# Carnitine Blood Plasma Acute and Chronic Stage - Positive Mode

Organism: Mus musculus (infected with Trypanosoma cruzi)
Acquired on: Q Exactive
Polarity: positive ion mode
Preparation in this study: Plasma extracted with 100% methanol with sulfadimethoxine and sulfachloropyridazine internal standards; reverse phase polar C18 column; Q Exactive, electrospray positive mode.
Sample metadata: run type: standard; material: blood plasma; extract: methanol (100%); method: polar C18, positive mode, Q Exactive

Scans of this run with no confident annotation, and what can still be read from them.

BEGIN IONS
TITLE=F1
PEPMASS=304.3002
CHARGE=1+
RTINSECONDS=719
58.066 23 C3H8N+
65.039 2
69.034 6
80.050 8 C5H6N+
90.977 3
91.055 83 C7H7+
95.086 3
113.060 90
200.785 2
212.237 23 C14H30N+ (C7H8 lost)
283.864 2
304.299 100 C21H38N+ (precursor)
END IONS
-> Tentatively Benzododecinium, CCCCCCCCCCCC[N+](C)(C)Cc1ccccc1 or a related isomer (C21H38N, [M]+). Estimated probability 0.61.
Chance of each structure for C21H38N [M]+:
Benzododecinium, CCCCCCCCCCCC[N+](C)(C)Cc1ccccc1: 0.61
none of these: 0.39

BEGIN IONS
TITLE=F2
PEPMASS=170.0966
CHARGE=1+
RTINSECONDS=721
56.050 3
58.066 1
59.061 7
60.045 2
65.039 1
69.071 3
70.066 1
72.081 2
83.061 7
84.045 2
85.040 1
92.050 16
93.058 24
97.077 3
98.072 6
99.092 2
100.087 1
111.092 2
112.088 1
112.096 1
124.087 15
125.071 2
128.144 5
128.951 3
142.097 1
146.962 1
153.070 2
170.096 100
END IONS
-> Ion formula C12H12N+; adduct and structure open.

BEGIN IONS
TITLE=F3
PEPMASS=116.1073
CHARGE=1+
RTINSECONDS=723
55.055 13 C4H7+ (C2H7NO lost)
56.050 14 C3H6N+ (C3H8O lost)
56.058 4
57.034 6 C3H5O+ (C3H9N lost)
57.045 5
57.071 7 C4H9+ (C2H5NO lost)
58.066 60 C3H8N+ (C3H6O lost)
59.061 30
59.074 5
60.045 53 C2H6NO+ (C4H8 lost)
60.056 30
70.066 88 C4H8N+ (C2H6O lost)
71.050 6 C4H7O+ (C2H7N lost)
71.061 14
71.086 15 C5H11+ (CH3NO lost)
72.056 53
72.081 55 C4H10N+ (C2H4O lost)
73.085 28
74.024 4
74.061 26 C3H8NO+ (C3H6 lost)
74.072 7
74.097 5 C4H12N+ (C2H2O lost)
81.071 16 C6H9+ (H2O + NH3 lost)
98.072 98
98.097 90 C6H12N+ (H2O lost)
99.056 7
99.092 6
116.107 100 C6H14NO+ (precursor)
END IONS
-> Ion formula C6H14NO+; adduct and structure open. Estimated probability 1.00.

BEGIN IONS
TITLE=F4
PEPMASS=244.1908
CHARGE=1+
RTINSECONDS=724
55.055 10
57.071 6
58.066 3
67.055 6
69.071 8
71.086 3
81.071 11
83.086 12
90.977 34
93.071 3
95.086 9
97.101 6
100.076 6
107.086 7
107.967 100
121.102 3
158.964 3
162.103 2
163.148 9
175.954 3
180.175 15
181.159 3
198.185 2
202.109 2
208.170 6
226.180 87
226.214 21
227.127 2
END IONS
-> Likely formula C13H25NO3 ([M+H]+, ion C13H26NO3+).

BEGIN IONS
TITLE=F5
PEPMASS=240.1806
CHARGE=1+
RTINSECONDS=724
57.071 3
63.975 3
69.071 6 C5H9+
72.979 3
80.050 3
83.086 5 C6H11+
89.060 38 C4H9O2+
94.065 12
100.112 6
107.071 4
119.060 26
122.097 7
133.086 22
147.091 17
158.071 4
177.112 4
195.123 100 C8H19O5+ (C2H7N lost)
198.077 4
198.222 4
199.097 5
END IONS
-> Likely formula C10H22O5 ([M+NH4]+, ion C10H26NO5+). A better scan would help confirm this. Estimated probability 0.91.
Chance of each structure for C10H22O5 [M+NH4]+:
3,6,9,12-Tetraoxatetradecan-1-ol, CCOCCOCCOCCOCCO: 0.46
none of these: 0.54

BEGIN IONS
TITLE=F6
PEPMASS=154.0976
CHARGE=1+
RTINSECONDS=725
59.061 14 C2H7N2+ (C5H5NO lost)
68.050 10 C4H6N+ (C3H6N2O lost)
69.997 10
70.001 4
70.066 13 C4H8N+ (C3H4N2O lost)
71.061 18 C3H7N2+ (C4H5NO lost)
72.081 10 C4H10N+ (C3H2N2O lost)
83.061 11 C4H7N2+ (C3H5NO lost)
85.077 8 C4H9N2+ (C3H3NO lost)
86.060 12 C4H8NO+ (C3H4N2 lost)
95.061 77 C5H7N2+ (C2H5NO lost)
96.081 8 C6H10N+ (CH2N2O lost)
97.076 4 C5H9N2+ (C2H3NO lost)
109.076 36 C6H9N2+ (CH3NO lost)
111.056 4 C5H7N2O+ (C2H5N lost)
111.092 31 C6H11N2+ (HNCO lost)
112.051 23 C4H6N3O+ (C3H6 lost)
112.087 80 C5H10N3+ (C2H2O lost)
113.071 8 C5H9N2O+ (C2H3N lost)
113.091 8
113.108 23
126.078 4
127.050 8
136.087 60 C7H10N3+ (H2O lost)
137.035 4
137.071 11 C7H9N2O+ (NH3 lost)
137.107 8
154.097 100 C7H12N3O+ (precursor)
END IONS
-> Tentatively N-Acetylhistamine, CC(=O)NCCc1c[nH]cn1 (C7H11N3O, [M+H]+). Estimated probability 0.58.
Chance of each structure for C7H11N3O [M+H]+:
N-Acetylhistamine, CC(=O)NCCc1c[nH]cn1: 0.58
none of these: 0.42

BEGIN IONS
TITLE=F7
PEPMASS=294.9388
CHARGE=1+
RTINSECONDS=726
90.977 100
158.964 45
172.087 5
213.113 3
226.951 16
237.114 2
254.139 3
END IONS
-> Likely inorganic or metal-containing ion. Estimated probability 0.80.

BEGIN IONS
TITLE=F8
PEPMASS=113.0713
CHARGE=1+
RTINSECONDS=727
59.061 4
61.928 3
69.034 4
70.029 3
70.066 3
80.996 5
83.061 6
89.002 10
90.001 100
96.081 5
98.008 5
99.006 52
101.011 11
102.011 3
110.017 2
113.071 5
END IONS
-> Ion formula C5H9N2O+; adduct and structure open. A better scan would help confirm this. Much of the strong signal is not assigned to this ion.

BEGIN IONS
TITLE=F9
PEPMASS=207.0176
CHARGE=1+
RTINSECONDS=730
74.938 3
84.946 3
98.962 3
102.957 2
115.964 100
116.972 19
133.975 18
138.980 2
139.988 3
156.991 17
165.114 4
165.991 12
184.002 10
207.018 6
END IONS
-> Likely inorganic or metal-containing ion. Estimated probability 0.80.

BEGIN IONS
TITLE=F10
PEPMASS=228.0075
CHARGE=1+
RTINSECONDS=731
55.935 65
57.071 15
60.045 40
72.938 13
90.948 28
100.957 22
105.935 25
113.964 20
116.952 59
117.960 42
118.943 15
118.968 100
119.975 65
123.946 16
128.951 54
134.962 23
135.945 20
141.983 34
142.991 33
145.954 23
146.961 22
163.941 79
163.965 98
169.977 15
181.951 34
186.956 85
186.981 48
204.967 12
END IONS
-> Likely inorganic or metal-containing ion. Estimated probability 0.80.

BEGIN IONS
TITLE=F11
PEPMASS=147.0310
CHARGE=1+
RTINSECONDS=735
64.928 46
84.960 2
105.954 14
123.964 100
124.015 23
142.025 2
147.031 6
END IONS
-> Likely inorganic or metal-containing ion. Estimated probability 0.80.

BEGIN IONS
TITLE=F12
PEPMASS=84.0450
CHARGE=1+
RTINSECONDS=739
55.055 1
56.050 22 C3H6N+ (CO lost)
67.055 1
84.045 100 C4H6NO+ (precursor)
END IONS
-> Likely formula C4H5NO ([M+H]+, ion C4H6NO+). Estimated probability 0.80.

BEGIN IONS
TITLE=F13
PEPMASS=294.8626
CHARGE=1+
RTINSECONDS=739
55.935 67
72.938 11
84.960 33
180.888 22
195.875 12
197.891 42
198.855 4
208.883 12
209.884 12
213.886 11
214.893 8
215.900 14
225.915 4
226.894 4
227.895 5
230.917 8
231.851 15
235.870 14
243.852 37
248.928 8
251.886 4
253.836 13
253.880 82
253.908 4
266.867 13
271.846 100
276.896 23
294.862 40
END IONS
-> Likely inorganic or metal-containing ion. Estimated probability 0.80.

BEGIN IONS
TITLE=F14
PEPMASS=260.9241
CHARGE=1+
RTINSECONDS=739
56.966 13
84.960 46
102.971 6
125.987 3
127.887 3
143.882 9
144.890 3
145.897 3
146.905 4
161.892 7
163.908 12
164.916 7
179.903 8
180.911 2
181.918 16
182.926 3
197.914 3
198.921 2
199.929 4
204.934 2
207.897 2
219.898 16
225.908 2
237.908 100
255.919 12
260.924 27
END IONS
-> Likely inorganic or metal-containing ion. Estimated probability 0.80.

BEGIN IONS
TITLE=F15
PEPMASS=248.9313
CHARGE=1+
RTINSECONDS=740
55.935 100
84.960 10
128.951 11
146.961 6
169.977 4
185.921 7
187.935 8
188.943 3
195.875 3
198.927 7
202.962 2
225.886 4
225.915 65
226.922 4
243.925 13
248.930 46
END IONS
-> Likely inorganic or metal-containing ion. Estimated probability 0.80.

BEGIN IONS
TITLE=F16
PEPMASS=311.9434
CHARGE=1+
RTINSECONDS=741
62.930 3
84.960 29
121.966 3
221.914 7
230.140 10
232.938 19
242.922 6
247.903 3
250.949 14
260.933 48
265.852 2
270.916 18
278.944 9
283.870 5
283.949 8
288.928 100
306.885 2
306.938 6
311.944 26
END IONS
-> Likely inorganic or metal-containing ion. Estimated probability 0.80.

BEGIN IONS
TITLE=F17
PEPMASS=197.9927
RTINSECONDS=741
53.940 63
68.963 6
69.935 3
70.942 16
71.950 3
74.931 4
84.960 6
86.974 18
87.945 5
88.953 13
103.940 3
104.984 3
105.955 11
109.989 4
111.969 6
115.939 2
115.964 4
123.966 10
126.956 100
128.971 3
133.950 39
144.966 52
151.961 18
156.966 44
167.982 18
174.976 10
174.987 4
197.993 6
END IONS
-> Likely inorganic or metal-containing ion. Estimated probability 0.80.

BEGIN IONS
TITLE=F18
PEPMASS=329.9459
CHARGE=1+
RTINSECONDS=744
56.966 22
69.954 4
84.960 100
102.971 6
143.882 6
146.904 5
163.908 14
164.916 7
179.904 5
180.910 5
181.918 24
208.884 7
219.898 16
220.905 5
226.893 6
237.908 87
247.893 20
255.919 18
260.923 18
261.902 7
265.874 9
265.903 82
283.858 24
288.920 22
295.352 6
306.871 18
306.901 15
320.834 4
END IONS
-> Likely inorganic or metal-containing ion. Estimated probability 0.80.
